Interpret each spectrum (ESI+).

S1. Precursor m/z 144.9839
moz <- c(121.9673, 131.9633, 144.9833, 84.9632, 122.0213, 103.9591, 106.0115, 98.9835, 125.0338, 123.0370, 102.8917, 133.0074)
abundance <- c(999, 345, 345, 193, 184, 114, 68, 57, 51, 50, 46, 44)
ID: Likely inorganic or metal-containing ion. A better scan would help confirm this. Estimated probability 0.78. Elutes at 4.4 min.

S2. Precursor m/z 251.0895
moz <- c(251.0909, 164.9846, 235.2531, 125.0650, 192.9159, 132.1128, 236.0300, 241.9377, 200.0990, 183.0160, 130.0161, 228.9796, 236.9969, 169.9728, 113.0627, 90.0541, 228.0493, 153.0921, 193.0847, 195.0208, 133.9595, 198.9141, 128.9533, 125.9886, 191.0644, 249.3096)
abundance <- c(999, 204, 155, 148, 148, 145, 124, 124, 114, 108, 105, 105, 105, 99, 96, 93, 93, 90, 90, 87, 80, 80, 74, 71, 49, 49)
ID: No formula scored well. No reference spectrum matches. Elutes at 4.4 min.

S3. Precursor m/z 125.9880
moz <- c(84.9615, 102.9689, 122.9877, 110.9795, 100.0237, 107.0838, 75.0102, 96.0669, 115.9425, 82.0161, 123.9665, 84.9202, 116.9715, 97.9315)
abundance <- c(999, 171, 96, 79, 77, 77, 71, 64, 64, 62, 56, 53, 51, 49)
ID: Likely inorganic or metal-containing ion. Estimated probability 0.80. Elutes at 4.4 min.

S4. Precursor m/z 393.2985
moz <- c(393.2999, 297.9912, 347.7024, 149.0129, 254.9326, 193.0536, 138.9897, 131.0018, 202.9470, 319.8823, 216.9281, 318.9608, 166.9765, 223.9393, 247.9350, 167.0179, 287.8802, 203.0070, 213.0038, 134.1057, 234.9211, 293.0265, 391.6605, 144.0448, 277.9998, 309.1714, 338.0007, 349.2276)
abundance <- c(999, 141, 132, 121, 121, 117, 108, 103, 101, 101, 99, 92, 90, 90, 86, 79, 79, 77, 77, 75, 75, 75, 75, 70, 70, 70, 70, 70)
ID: Ion formula probably C22H42NaO4+. This ion alone may not settle the call. Some main peaks are unassigned, so the spectrum may be mixed. Elutes at 4.4 min.

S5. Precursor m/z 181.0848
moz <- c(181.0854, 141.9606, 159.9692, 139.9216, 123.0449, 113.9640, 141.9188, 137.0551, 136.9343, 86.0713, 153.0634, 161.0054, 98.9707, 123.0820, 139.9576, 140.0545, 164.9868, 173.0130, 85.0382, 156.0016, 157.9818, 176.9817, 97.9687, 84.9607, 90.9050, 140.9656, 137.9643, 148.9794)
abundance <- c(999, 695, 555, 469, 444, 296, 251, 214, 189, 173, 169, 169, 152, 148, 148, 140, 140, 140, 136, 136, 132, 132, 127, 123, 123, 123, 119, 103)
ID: The ion is C10H13O3+. A better scan would help confirm this. Some main peaks are unassigned, so the spectrum may be mixed. Elutes at 4.5 min.

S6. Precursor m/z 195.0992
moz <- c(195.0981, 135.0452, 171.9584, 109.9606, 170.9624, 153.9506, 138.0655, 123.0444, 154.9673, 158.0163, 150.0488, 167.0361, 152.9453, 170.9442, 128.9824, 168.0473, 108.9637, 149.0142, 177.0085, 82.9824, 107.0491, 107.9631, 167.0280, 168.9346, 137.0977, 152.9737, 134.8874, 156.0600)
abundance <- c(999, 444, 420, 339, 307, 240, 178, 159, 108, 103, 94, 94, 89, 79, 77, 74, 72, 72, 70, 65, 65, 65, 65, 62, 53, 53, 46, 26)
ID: No formula scored well. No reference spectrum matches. Elutes at 4.5 min.

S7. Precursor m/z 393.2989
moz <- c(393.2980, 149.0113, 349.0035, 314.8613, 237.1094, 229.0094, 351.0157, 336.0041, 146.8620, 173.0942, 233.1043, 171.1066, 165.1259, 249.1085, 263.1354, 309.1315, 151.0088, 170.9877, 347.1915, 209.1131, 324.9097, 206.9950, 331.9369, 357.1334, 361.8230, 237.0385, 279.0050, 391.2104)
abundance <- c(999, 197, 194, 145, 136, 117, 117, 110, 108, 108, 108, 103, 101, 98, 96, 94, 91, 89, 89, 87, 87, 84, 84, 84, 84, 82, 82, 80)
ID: Ion formula probably C22H42NaO4+. This ion alone may not settle the call. Elutes at 4.5 min.

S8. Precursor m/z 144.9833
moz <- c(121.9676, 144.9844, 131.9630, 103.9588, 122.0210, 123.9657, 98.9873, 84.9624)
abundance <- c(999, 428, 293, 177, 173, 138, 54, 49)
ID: Probably not a sample metabolite as such: chromium adduct ion, CrC2H7NO3+. Estimated probability 0.86. Elutes at 4.5 min.

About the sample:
Acquired on: maXis 4G
Run type: blank
Study: Nobel twin study blood plasma
